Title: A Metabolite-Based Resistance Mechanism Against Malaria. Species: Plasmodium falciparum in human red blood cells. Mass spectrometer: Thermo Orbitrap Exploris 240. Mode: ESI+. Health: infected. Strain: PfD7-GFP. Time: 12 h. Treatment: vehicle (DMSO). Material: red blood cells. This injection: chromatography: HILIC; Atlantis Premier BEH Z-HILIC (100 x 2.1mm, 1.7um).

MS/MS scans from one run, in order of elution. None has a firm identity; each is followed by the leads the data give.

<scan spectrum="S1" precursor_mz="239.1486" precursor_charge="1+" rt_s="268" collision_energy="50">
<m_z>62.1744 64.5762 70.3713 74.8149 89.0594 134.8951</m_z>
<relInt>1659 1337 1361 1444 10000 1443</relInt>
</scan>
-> The ion is C10H23O6+. This scan alone may not settle the call.
Ranked candidates for C10H22O6 [M+H]+: pentaethylene glycol, OCCOCCOCCOCCOCCO 47%; not listed 53%
Fragment ions: m/z 89.0594 C4H9O2+

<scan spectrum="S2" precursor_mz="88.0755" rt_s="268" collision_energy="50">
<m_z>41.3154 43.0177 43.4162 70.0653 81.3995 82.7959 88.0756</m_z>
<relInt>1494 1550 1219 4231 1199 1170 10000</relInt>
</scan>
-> Ion C4H10NO+, likely [M+H]+ of C4H9NO; structure open.
Ranked candidates for C4H9NO [M+H]+: Dimethylacetamide, CC(=O)N(C)C 24%; 3-aminobutan-2-one, CC(=O)C(C)N 7%; pyrrolidin-3-ol, OC1CCNC1 4%; 2-(1-Aziridinyl)ethanol, OCCN1CC1 3%; not listed 62%
Fragment ions: m/z 43.0177 C2H3O+ (loss of C2H7N); m/z 70.0653 C4H8N+ (loss of H2O); m/z 88.0756 C4H10NO+ (precursor)

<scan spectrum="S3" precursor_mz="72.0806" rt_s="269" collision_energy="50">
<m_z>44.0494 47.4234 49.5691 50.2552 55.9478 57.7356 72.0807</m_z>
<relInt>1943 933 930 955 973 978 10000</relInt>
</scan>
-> The ion is C4H10N+. This scan alone may not settle the call.

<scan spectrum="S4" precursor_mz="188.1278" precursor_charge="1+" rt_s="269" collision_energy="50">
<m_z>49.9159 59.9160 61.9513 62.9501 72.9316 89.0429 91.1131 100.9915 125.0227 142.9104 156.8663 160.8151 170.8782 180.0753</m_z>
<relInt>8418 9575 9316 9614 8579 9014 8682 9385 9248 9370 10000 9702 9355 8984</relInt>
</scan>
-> Tentative composition C9H18NO3+. Much of the strong signal is not assigned to this ion.

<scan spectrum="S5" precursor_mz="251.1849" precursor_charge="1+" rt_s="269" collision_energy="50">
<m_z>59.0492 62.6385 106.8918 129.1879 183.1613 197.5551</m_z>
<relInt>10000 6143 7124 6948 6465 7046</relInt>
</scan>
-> Tentative composition C12H27O5+. Much of the strong signal is not assigned to this ion.

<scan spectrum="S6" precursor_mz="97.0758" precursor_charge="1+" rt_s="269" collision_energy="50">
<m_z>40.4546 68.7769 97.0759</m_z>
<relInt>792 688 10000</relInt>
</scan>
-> The ion is C5H9N2+. This scan alone may not settle the call.

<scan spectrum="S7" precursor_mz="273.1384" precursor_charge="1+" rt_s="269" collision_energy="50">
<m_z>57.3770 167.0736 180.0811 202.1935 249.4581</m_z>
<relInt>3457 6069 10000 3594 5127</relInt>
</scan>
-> The ion is C19H17N2+. This scan alone may not settle the call.
Ranked candidates for C19H16N2 [M+H]+: 9-(2-pyridin-2-ylethyl)carbazole, c1ccc(CCn2c3ccccc3c3ccccc32)nc1 7%; 9-(2-pyridin-4-ylethyl)carbazole, c1ccc2c(c1)c1ccccc1n2CCc1ccncc1 5%; not listed 88%
Fragment ions: m/z 167.0736 C12H9N+•; m/z 180.0811 C13H10N+ (loss of C6H7N)

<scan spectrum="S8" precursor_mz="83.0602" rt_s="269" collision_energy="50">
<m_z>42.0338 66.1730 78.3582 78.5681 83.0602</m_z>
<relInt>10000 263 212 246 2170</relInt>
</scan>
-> The ion is C4H7N2+. This scan alone may not settle the call.
Fragment ions: m/z 42.0338 C2H4N+ (loss of C2H3N); m/z 83.0602 C4H7N2+ (precursor)
